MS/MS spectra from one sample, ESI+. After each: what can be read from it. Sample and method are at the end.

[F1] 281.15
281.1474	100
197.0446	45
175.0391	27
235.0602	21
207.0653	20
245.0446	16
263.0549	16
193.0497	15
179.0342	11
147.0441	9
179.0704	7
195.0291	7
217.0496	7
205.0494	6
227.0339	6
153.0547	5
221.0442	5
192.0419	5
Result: Low-mass fragments fit 153.0547 C8H9O3+. No formula scored well. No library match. Eluted at 1.3 min.

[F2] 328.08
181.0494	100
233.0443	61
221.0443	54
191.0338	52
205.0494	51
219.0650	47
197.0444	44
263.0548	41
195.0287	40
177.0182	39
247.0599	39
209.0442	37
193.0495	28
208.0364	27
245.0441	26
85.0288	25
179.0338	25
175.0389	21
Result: Reads as calcium adduct ion (CaC11H21O7Na+). Estimated probability 0.70. Eluted at 1.3 min.

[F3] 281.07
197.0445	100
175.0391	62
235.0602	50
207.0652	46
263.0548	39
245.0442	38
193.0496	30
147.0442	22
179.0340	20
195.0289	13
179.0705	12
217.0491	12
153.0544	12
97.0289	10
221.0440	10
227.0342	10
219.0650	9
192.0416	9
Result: Likely metal adduct ion. Estimated probability 0.71. Eluted at 1.3 min.

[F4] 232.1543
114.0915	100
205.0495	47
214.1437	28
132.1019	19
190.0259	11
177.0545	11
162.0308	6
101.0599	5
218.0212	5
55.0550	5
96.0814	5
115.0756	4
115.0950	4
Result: Low-mass fragments fit 132.1019 C6H14NO2+, 114.0915 C6H12NO+, 101.0599 C5H9O2+. No formula scored well. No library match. Eluted at 1.4 min.

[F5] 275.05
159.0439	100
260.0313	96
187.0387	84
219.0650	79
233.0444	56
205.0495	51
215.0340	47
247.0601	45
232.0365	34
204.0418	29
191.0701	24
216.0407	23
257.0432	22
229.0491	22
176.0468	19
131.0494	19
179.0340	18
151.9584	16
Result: Reads as calcium adduct ion (CaC9H17NO4S+). Estimated probability 0.70. Eluted at 1.4 min.

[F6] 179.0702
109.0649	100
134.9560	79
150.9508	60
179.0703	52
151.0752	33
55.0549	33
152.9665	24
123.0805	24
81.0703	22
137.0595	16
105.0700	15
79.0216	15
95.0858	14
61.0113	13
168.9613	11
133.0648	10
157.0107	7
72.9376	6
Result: Low-mass fragments fit 123.0805 C8H11O+, 109.0649 C7H9O+, 105.0700 C8H9+, 81.0703 C6H9+, 55.0549 C4H7+. No formula scored well. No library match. Eluted at 1.6 min.

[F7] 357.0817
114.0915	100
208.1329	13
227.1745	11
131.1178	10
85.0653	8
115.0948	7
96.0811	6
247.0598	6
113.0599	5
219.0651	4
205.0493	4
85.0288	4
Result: Low-mass fragments fit 131.1178 C6H15N2O+, 114.0915 C6H12NO+, 96.0811 C6H10N+, 85.0653 C5H9O+. No formula scored well. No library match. Eluted at 1.6 min.

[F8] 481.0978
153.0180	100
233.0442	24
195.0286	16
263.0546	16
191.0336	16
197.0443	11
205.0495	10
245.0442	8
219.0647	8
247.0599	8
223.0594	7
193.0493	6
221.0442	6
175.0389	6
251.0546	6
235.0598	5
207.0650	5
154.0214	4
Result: No formula scored well. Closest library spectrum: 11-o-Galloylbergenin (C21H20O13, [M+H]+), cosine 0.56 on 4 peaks; too weak to name it. Eluted at 1.7 min.

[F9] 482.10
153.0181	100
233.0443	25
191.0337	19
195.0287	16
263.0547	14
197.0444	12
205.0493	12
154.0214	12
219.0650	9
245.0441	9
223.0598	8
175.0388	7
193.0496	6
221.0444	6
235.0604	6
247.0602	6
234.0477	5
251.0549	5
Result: Ion formula probably C21H21O13+. What was isolated is the M+1 isotope of that ion. Estimated probability 0.70. Eluted at 1.7 min.

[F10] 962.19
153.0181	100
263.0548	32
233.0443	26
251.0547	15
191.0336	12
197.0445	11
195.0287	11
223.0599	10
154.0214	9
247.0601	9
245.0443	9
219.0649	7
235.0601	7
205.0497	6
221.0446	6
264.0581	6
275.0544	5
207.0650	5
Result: The ion is C42H41O26+. What was isolated is the M+1 isotope of that ion. Estimated probability 0.94. Eluted at 1.7 min.

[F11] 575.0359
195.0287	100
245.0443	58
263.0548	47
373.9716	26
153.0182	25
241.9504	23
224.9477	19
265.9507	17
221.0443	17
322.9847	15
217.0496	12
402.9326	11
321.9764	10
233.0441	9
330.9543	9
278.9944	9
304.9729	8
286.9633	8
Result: Likely inorganic or metal-containing ion. A better scan would help confirm this. Estimated probability 0.78. Eluted at 1.7 min.

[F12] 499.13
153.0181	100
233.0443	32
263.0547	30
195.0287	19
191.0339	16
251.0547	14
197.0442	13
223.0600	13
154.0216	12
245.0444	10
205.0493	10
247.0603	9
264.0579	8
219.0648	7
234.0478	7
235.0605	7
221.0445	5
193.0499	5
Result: No formula scored well. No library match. Eluted at 1.7 min.

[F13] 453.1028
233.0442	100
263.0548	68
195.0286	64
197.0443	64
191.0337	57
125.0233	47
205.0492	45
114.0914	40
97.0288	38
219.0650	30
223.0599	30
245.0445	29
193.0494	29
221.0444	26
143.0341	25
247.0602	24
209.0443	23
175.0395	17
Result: Low-mass fragments fit 143.0341 C6H7O4+, 125.0233 C6H5O3+, 114.0914 C6H12NO+, 97.0288 C5H5O2+. No formula scored well. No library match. Eluted at 1.7 min.

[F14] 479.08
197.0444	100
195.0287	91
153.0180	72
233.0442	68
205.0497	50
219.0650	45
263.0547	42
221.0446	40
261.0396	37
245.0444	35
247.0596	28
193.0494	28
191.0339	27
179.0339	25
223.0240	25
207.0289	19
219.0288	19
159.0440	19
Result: No formula scored well. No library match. Eluted at 1.7 min.

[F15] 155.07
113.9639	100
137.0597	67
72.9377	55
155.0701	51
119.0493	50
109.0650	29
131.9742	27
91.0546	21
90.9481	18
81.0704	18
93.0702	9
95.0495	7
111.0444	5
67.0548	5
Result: Low-mass fragments fit 111.0444 C6H7O2+, 109.0650 C7H9O+, 95.0495 C6H7O+, 93.0702 C7H9+, 91.0546 C7H7+, 81.0704 C6H9+, 67.0548 C5H7+. No formula scored well. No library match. Eluted at 1.7 min.

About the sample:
Species: Euphorbiaceae
Mass spectrometer: Q-Exactive Plus
Preparation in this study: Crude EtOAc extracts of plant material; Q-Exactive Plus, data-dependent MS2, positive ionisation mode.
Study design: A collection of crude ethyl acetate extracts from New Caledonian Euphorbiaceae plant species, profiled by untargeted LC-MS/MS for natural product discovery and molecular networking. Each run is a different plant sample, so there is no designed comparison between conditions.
Setting: New Caledonia
Method: Q-Exactive Plus, ddMS2, positive mode
Extract: ethyl acetate
Material: plant crude extract
Title: New Caledonian Euphorbiaceae part1
Repository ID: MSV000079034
